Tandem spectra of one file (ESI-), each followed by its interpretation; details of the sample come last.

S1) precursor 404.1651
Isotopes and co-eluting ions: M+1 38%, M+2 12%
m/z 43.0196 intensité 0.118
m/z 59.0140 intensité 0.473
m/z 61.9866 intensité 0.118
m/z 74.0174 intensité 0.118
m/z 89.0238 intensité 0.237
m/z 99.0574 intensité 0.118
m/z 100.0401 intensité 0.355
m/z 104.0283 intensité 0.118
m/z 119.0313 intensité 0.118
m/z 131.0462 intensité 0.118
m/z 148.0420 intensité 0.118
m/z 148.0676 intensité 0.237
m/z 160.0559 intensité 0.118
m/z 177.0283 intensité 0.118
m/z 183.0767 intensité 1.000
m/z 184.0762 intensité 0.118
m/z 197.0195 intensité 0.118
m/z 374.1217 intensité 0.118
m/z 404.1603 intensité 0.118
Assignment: Fragments with one fitting formula: 100.0401 C4H6NO2-, 99.0574 C4H7N2O-, 89.0238 C3H5O3-, 59.0140 C2H3O2-, 43.0196 C2H3O-. Commonly read as 89.0238 (lactate), though other structures fit. No formula scored well. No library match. It comes off at 6.2 min.

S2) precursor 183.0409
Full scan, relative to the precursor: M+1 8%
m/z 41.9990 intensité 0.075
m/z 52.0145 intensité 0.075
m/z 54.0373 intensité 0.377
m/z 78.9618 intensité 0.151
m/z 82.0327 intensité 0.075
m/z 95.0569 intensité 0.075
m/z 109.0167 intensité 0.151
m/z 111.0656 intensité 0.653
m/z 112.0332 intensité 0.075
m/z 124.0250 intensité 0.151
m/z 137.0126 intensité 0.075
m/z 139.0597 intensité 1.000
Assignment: Composition C7H7N2O4-; not identified further. A better scan would help confirm this. Much of the strong signal is not assigned to this ion. It comes off at 6.2 min.

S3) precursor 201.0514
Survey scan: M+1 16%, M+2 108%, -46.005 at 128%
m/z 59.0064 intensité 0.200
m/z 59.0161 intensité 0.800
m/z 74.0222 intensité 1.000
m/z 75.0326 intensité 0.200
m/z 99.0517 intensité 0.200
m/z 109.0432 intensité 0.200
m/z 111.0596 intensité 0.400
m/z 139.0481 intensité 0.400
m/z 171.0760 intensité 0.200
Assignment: Composition C7H9N2O5-; not identified further. Another ion of the same compound would help confirm this. Much of the strong signal is not assigned to this ion. It comes off at 6.2 min.

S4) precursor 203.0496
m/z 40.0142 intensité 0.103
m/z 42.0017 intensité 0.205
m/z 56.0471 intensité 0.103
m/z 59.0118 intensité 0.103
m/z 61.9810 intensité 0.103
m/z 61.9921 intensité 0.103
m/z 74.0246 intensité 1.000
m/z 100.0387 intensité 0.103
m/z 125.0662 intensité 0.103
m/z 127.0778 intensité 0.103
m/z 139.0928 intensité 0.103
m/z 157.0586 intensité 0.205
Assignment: Composition C7H11N2O3S-; not identified further. A better scan would help confirm this. It comes off at 6.2 min.

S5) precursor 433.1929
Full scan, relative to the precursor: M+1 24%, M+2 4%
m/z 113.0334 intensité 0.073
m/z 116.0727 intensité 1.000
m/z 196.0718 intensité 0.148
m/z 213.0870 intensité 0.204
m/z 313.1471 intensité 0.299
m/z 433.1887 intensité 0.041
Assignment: Ion C17H29N4O9-, likely [M-H]- of C17H30N4O9; structure open. (p = 0.74). It comes off at 6.2 min.
Peak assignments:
433.1887 = precursor
213.0870 = C9H13N2O4-
196.0718 = C8H10N3O3-
116.0727 = C5H10NO2-

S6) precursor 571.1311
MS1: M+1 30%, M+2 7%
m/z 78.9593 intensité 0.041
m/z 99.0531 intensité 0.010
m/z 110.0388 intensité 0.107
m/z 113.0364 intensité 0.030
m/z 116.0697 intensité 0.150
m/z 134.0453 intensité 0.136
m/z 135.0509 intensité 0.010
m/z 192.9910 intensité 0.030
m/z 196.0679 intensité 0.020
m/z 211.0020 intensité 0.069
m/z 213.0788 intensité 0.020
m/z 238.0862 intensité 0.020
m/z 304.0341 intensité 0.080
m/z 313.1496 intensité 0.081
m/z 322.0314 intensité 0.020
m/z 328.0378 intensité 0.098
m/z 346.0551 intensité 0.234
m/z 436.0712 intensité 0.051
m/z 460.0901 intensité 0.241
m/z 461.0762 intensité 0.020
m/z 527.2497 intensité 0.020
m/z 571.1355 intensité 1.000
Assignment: No formula scored well. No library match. It comes off at 6.2 min.

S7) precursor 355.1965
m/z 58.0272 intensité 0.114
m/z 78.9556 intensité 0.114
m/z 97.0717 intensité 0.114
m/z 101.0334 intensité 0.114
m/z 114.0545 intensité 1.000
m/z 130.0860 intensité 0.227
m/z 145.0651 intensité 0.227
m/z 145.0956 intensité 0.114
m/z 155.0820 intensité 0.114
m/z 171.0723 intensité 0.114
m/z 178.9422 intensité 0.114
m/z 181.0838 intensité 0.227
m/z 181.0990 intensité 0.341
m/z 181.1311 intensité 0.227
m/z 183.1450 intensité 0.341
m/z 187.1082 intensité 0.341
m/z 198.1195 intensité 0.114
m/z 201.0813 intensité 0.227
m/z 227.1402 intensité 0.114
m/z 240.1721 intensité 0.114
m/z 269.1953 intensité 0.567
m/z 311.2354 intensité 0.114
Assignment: Best ion formula, uncertain: C16H27N4O5-. A better scan would help confirm this. (p = 0.69). It comes off at 6.2 min.
Peak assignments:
240.1721 = C12H22N3O2-
227.1402 = C11H19N2O3-
187.1082 = C8H15N2O3-
181.1311 = C5H17N4O3-
181.0990 = C9H13N2O2-
181.0838 = C5H13N2O5-
155.0820 = C7H11N2O2-
145.0651 = C10H9O-

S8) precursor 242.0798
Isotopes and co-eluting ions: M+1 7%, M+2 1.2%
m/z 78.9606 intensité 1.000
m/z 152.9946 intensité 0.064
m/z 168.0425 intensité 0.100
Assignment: Composition C7H17NO6P-; not identified further. A better scan would help confirm this. Much of the strong signal is not assigned to this ion. It comes off at 6.3 min.

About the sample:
Sample origin: Homo sapiens
Acquired on: ABI Sciex 6600 TripleTOF
Strain: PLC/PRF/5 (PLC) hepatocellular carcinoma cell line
Genotype: wild type
Material: Cultured cells
Sample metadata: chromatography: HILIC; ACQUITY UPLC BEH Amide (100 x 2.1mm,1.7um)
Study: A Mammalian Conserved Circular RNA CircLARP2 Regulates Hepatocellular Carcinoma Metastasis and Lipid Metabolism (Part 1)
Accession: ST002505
